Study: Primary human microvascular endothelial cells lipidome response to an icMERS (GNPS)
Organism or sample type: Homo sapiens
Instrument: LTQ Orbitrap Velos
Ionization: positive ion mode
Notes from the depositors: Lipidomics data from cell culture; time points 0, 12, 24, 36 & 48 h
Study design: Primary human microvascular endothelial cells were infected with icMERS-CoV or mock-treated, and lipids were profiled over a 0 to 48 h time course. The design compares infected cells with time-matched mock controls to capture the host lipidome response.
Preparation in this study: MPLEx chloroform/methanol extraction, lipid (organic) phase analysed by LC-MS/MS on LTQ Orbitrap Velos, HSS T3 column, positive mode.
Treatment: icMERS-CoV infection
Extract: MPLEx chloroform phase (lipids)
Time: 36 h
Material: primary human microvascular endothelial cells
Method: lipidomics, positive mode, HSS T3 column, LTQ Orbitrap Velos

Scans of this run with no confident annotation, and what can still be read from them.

{"spectrum_id": "S1", "precursor": 627.5311, "charge_state": "1+", "rt_seconds": 2021, "peaks": [[91.0534, 213, "C7H7+"], [93.0690, 114, "C7H9+"], [95.0848, 370, "C7H11+"], [97.1004, 129, "C7H13+"], [105.0690, 156, "C8H9+"], [107.0848, 124, "C8H11+"], [109.1005, 242, "C8H13+"], [111.1162, 77, "C8H15+"], [117.0693, 68, "C9H9+"], [119.0851, 218, "C9H11+"], [121.1004, 127, "C9H13+"], [123.1162, 129, "C9H15+"], [131.0851, 51, "C10H11+"], [133.1008, 160, "C10H13+"], [135.1161, 64, "C10H15+"], [143.0851, 39], [145.0998, 54, "C11H13+"], [147.1160, 90, "C11H15+"], [149.1318, 50, "C11H17+"], [161.1315, 42, "C12H17+"], [163.1488, 42], [171.1172, 41], [175.1475, 54, "C13H19+"], [203.1784, 180, "C15H23+"], [227.1996, 77, "C14H27O2+"], [255.2295, 53, "C16H31O2+"], [267.2654, 42], [269.2262, 73, "C20H29+"], [339.2861, 78, "C21H39O3+"], [341.3033, 999, "C21H41O3+"], [395.3128, 97, "C24H43O4+"], [468.3896, 176], [515.3777, 47], [554.4518, 132], [555.4601, 349], [612.4799, 91]]}
ID: Best ion formula, uncertain: C41H71O4+. Likely class: Glycerolipids.

{"spectrum_id": "S2", "precursor": 405.2977, "rt_seconds": 2027, "peaks": [[95.0846, 129, "C7H11+"], [97.1007, 96, "C7H13+"], [107.0848, 52, "C8H11+"], [109.0640, 40, "C7H9O+"], [109.1005, 234, "C8H13+"], [111.1162, 125, "C8H15+"], [121.1005, 146, "C9H13+"], [123.0799, 51, "C8H11O+"], [123.1163, 258, "C9H15+"], [125.0957, 48, "C8H13O+"], [125.1319, 52, "C9H17+"], [135.1162, 83, "C10H15+"], [137.0953, 124, "C9H13O+"], [137.1317, 117, "C10H17+"], [139.0747, 60, "C8H11O2+"], [139.1114, 45, "C9H15O+"], [149.0227, 999, "C8H5O3+"], [149.0590, 54, "C9H9O2+"], [149.1317, 76, "C11H17+"], [151.1112, 63, "C10H15O+"], [151.1471, 84, "C11H19+"], [153.0901, 90, "C9H13O2+"], [163.1468, 73, "C12H19+"], [165.1625, 44, "C12H21+"], [167.1055, 48, "C10H15O2+"], [177.1278, 48], [177.1626, 57, "C13H21+"], [179.1779, 41, "C13H23+"], [181.1219, 42, "C11H17O2+"], [251.1995, 41, "C16H27O2+"], [293.2449, 44, "C19H33O2+"], [335.2934, 40, "C22H39O2+ (C3H2O2 lost)"], [347.3271, 68], [349.3072, 41, "C23H41O2+ (C2O2 lost)"], [363.3576, 52], [387.3603, 191]]}
ID: Likely formula C25H40O4 ([M+H]+, ion C25H41O4+).

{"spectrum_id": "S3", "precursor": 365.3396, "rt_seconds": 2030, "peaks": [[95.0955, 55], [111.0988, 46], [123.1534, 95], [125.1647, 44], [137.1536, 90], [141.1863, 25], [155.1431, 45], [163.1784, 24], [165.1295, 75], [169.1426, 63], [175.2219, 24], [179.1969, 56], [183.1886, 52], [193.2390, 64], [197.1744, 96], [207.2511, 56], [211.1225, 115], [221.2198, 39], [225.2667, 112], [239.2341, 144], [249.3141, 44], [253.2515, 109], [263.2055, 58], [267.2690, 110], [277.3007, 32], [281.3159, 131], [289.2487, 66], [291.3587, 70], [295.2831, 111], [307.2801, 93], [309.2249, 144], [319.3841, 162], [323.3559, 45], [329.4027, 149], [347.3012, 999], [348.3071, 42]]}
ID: The ion is C24H45O2+. A better scan would help confirm this. Some main peaks are unassigned, so the spectrum may be mixed.

{"spectrum_id": "S4", "precursor": 614.4013, "rt_seconds": 2041, "peaks": [[91.0535, 999, "C7H7+"], [95.0483, 35], [95.0844, 25], [101.0156, 21], [105.0330, 148, "C7H5O+"], [111.0435, 174, "C6H7O2+"], [129.0541, 252, "C6H9O3+"], [133.0854, 43], [139.0086, 23], [140.1430, 78], [171.0805, 26], [173.0950, 41, "C12H13O+"], [201.0898, 41, "C13H13O2+"], [215.0689, 46, "C13H11O3+"], [235.0927, 37], [237.2213, 23], [239.2359, 113, "C16H31O+"], [251.0891, 40], [272.9727, 25], [286.3071, 39], [309.2782, 40], [363.2738, 24], [367.2821, 47, "C22H39O4+"], [385.2928, 277, "C22H41O5+"], [467.3718, 26], [475.3973, 194, "C30H53NO3+•"], [489.3221, 34], [491.3340, 53, "C29H47O6+"], [502.4066, 54], [516.3258, 36], [542.3445, 38], [557.4610, 33], [558.3362, 44], [572.3948, 31], [597.3770, 32], [598.4996, 39]]}
ID: Likely formula C36H52O7 ([M+NH4]+, ion C36H56NO7+).
Ranked candidates for C36H52O7 [M+NH4]+: CCCCCCCCCCCCCCCC(=O)OCC(O)C1OC(c2ccccc2)OC2COC(c3ccccc3)OC21, p=0.18; CC(C)CCCCCCCCCCCCC(=O)OCC(O)C1OC(c2ccccc2)OC2COC(c3ccccc3)OC21, p=0.10; something else, p=0.72

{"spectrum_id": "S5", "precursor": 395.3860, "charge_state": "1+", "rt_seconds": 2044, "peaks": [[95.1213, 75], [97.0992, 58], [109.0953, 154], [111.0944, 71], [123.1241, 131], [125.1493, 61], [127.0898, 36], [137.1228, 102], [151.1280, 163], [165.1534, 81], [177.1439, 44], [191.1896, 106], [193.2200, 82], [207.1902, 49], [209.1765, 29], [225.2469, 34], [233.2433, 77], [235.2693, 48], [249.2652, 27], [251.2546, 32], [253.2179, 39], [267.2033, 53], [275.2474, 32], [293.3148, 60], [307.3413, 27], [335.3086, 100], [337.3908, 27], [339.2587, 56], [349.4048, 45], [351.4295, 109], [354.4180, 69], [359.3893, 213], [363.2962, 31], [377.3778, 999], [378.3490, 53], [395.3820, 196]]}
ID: Tentatively the lipid FA 26:1 (C26H50O2, [M+H]+).

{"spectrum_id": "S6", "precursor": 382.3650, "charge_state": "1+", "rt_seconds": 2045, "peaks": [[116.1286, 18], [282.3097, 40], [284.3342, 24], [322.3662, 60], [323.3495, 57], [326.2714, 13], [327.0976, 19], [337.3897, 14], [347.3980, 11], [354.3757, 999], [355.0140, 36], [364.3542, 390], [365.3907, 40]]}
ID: The ion is C24H48NO2+. A better scan would help confirm this.

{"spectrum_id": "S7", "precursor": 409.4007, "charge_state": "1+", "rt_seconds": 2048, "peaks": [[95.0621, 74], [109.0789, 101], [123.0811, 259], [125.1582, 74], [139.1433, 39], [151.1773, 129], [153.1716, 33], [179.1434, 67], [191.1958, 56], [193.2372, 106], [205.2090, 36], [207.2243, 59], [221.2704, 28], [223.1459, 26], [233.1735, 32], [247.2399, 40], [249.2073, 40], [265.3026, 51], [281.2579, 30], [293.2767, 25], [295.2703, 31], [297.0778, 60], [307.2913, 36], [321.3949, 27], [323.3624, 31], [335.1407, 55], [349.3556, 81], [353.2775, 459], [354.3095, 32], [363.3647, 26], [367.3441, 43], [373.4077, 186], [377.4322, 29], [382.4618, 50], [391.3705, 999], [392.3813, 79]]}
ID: The ion is C27H53O2+. A better scan would help confirm this. Some main peaks are unassigned, so the spectrum may be mixed.

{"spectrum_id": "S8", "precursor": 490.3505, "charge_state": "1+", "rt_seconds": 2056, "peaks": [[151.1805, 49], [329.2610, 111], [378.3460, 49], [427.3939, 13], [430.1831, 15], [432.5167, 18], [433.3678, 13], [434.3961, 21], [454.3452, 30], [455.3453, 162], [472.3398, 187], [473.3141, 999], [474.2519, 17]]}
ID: Best ion formula, uncertain: C29H48NO5+. A better scan would help confirm this.

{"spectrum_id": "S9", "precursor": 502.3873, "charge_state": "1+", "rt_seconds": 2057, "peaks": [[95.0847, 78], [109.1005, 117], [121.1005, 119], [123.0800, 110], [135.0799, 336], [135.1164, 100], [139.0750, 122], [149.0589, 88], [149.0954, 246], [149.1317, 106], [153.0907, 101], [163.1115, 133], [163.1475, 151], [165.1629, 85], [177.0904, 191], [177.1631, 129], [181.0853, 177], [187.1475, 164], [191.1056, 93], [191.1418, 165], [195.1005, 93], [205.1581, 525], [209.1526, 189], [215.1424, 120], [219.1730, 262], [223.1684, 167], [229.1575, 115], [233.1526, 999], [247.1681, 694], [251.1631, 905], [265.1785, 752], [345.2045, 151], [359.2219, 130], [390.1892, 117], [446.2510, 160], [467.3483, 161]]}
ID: Formula candidates: C31H52NO4+ (96% of fragment height). If C31H52NO4+: fragment formulas: 467.3483 C31H47O3+, 359.2219 C22H31O4+, 345.2045 C21H29O4+, 265.1785 C16H25O3+, 251.1631 C15H23O3+, 247.1681 C16H23O2+, 233.1526 C15H21O2+, 229.1575 C16H21O+, 223.1684 C14H23O2+, 219.1730 C15H23O+, 215.1424 C15H19O+, 209.1526 C13H21O2+, 205.1581 C14H21O+, 195.1005 C11H15O3+, 191.1418 C13H19O+, 191.1056 C12H15O2+, 187.1475 C14H19+, 181.0853 C10H13O3+, 177.1631 C13H21+, 177.0904 C11H13O2+, 165.1629 C12H21+, 163.1475 C12H19+, 163.1115 C11H15O+, 153.0907 C9H13O2+, 149.1317 C11H17+, 149.0954 C10H13O+, 149.0589 C9H9O2+, 139.0750 C8H11O2+, 135.1164 C10H15+, 135.0799 C9H11O+, 123.0800 C8H11O+, 121.1005 C9H13+, 109.1005 C8H13+, 95.0847 C7H11+.

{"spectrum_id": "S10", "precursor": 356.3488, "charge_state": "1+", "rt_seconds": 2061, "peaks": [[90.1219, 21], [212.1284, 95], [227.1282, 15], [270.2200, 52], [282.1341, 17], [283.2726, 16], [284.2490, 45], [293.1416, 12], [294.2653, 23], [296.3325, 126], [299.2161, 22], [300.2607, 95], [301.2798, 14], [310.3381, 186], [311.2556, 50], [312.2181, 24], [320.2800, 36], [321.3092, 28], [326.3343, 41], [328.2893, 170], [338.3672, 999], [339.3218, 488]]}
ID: Best ion formula, uncertain: C22H46NO2+. A better scan would help confirm this.

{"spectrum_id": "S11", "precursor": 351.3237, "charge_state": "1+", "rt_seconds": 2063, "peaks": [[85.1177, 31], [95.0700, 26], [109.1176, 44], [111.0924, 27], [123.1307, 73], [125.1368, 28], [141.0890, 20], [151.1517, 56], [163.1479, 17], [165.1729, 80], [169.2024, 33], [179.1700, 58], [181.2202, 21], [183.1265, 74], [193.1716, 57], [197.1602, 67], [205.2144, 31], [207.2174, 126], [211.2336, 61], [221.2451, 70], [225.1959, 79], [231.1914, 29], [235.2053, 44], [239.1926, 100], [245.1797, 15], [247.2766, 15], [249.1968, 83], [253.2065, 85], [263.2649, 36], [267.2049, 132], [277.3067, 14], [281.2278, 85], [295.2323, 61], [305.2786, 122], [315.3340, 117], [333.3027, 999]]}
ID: The ion is C23H43O2+. A better scan would help confirm this. Some main peaks are unassigned, so the spectrum may be mixed.

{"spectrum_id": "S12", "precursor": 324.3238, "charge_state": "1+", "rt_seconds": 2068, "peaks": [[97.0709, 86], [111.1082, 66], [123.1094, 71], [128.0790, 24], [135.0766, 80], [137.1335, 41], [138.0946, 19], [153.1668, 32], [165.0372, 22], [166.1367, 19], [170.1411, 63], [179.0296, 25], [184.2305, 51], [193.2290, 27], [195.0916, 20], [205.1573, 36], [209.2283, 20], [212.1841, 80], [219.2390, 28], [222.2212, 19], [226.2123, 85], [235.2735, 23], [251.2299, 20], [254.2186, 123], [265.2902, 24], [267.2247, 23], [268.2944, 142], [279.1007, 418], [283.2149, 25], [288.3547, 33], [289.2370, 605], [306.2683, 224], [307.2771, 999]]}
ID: Best ion formula, uncertain: C21H42NO+. A better scan would help confirm this.

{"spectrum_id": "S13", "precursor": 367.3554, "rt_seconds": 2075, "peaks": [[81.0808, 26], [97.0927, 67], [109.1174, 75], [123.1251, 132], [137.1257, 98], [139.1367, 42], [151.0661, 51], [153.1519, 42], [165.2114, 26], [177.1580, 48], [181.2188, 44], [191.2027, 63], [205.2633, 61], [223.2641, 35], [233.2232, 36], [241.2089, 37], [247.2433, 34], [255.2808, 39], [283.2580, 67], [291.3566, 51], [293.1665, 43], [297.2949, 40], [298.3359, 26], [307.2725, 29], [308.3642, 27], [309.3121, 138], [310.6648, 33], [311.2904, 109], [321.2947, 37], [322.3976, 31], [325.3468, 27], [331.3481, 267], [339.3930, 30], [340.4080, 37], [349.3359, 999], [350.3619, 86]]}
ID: The ion is C24H47O2+. A better scan would help confirm this. Some main peaks are unassigned, so the spectrum may be mixed.

{"spectrum_id": "S14", "precursor": 361.1906, "rt_seconds": 2089, "peaks": [[249.0668, 187, "C13H14O3P+"], [305.1289, 742, "C17H22O3P+ (C4H8 lost)"], [361.1913, 999, "precursor"]]}
ID: Best ion formula, uncertain: C21H30O3P+. Likely class: Benzene and substituted derivatives.
Ranked candidates for C21H29O3P [M+H]+: CC(C)(C)c1ccc(OP(C)(=O)Oc2ccc(C(C)(C)C)cc2)cc1, p=0.13; CC(C)(C)c1ccccc1OP(C)(=O)Oc1ccccc1C(C)(C)C (in silico), p=0.03; something else, p=0.84

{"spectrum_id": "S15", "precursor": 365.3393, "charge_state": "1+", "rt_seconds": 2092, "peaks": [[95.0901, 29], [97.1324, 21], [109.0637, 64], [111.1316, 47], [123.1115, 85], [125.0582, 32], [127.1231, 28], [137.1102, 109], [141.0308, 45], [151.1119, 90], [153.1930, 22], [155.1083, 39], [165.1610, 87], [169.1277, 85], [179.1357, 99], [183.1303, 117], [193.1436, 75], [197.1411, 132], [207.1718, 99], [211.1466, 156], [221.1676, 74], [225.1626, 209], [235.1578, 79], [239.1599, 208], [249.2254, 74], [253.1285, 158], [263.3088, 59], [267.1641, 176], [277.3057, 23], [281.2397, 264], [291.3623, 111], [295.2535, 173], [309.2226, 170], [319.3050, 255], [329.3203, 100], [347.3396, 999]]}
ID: The ion is C24H45O2+. A better scan would help confirm this. Some main peaks are unassigned, so the spectrum may be mixed.

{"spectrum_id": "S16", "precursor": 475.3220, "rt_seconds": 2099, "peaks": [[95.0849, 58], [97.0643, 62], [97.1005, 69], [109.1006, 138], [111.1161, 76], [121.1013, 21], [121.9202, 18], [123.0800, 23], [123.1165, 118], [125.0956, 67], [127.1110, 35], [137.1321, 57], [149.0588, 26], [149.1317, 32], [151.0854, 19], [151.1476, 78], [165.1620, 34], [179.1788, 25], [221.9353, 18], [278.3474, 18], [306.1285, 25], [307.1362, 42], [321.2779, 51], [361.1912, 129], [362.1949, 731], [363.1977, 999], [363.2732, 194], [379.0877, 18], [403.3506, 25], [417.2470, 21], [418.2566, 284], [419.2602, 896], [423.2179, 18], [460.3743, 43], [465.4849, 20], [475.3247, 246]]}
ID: Precursor loses C4H8 to 419.2602. Low-mass fragments fit 151.1476 C11H19+, 137.1321 C10H17+, 125.0956 C8H13O+, 123.1165 C9H15+, 111.1161 C8H15+, 109.1006 C8H13+, 97.1005 C7H13+, 95.0849 C7H11+.
